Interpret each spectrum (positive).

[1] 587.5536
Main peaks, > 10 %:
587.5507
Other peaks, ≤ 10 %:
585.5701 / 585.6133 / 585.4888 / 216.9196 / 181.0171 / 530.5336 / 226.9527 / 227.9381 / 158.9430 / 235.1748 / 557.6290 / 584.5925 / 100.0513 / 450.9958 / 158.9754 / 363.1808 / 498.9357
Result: Reads as inorganic or metal-containing ion. This scan alone may not settle the call. tR 10.6 min.

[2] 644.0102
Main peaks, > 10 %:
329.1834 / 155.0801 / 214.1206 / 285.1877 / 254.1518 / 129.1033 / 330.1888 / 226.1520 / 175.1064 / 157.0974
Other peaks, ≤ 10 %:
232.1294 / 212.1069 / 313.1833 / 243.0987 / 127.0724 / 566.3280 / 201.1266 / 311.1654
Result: Low-mass fragments fit 129.1033 C6H13N2O+. tR 2.9 min.

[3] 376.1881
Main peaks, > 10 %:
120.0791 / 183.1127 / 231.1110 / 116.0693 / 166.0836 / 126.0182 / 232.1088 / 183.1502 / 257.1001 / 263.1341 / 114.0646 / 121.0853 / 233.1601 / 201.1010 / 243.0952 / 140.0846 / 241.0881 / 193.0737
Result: Candidate ion formulas, none certain: C16H30N3O5S+ 0.09. Low-mass fragments fit 116.0693 C5H10NO2+. tR 3.3 min.

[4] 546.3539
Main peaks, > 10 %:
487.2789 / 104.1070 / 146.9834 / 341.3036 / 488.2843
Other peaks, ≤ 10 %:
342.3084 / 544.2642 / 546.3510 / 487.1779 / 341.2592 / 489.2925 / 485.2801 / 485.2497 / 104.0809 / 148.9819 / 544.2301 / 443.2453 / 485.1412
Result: A weak lead: LPC 18:0, C26H54NO7P, [M+Na]+. tR 7.2 min.
Peaks:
104.1070 = C5H14NO+
146.9834 = C4H4O4P+
341.3036 = C21H41O3+
487.2789 = C23H45NaO7P+ (C3H9N lost)
489.2925 = C23H47NaO7P+ (C3H7N lost)
546.3510 = precursor

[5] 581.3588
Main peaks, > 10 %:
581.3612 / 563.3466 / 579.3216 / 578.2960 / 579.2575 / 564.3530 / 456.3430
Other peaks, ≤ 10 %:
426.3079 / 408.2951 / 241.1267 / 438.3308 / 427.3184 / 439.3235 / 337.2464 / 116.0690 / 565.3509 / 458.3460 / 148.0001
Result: Best ion formula, uncertain: C31H53N2O6S+. Another ion of the same compound would help confirm this. tR 3.9 min.
Peaks:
116.0690 = C5H10NO2+
241.1267 = C13H21O2S+
337.2464 = C19H33N2O3+
408.2951 = C24H42NO2S+
563.3466 = C31H51N2O5S+ (H2O lost)
581.3612 = precursor

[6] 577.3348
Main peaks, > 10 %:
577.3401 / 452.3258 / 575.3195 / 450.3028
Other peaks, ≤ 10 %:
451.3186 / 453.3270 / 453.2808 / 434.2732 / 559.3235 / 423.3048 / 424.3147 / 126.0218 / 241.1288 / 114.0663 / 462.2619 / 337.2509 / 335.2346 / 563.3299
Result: Candidate ion formulas, none certain: C33H45N4O5+ 0.09. Losses from the precursor: H2O to 559.3235. tR 4.0 min.

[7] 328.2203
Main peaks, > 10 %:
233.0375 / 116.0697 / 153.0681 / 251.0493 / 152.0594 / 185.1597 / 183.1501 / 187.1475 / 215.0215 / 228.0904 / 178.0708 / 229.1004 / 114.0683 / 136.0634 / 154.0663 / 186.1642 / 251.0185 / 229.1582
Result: Best ion formula, uncertain: C16H30N3O4+. This spectrum alone may not be enough to confirm it. tR 2.2 min.

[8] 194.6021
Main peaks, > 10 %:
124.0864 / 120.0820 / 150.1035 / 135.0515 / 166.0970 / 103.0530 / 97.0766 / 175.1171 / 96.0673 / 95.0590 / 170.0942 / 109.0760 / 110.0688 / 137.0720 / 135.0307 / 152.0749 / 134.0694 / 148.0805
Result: No confident match or formula. tR 3.1 min.

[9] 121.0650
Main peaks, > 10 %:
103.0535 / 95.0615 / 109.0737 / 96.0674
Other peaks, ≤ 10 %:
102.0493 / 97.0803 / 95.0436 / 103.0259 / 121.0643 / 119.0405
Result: Best ion formula, uncertain: C8H9O+. tR 0.4 min.
Peaks:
103.0535 = C8H7+ (H2O lost)
121.0643 = precursor

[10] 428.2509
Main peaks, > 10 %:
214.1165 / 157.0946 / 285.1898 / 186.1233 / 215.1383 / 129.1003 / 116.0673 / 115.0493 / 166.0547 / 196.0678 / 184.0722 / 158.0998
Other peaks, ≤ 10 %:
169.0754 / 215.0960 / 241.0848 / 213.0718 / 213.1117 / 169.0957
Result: Not annotated. tR 2.4 min.

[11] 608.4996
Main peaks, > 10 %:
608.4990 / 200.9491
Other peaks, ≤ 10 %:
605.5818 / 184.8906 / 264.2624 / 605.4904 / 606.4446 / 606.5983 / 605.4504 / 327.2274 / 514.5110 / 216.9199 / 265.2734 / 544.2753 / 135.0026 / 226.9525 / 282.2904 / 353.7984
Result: Composition C38H67NNaO3+; not identified further. Another ion of the same compound would help confirm this. tR 9.0 min.

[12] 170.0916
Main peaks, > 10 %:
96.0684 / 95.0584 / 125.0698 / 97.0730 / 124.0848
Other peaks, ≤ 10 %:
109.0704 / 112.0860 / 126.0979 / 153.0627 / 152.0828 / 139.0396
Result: [M+H]+ of C7H11N3O2, probably 3-methylhistidine, Cn1cncc1CC(N)C(=O)O. tR 0.2 min.
Peaks:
95.0584 = C5H7N2+ (piece *Cc1cncn1C)
112.0860 = C5H10N3+ (C2H2O2 lost)
124.0848 = C6H10N3+ (CH2O2 lost)
125.0698 = C6H9N2O+ (CH3NO lost)
152.0828 = C7H10N3O+ (H2O lost)
Candidates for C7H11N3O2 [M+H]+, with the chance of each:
3-methylhistidine, Cn1cncc1CC(N)C(=O)O, p=73%
1-Methyl-L-histidine, Cn1cnc(CC(N)C(=O)O)c1, p=5%
other, p=22%

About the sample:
Source given for the study: animalia
Mass spectrometer: maXis
Preparation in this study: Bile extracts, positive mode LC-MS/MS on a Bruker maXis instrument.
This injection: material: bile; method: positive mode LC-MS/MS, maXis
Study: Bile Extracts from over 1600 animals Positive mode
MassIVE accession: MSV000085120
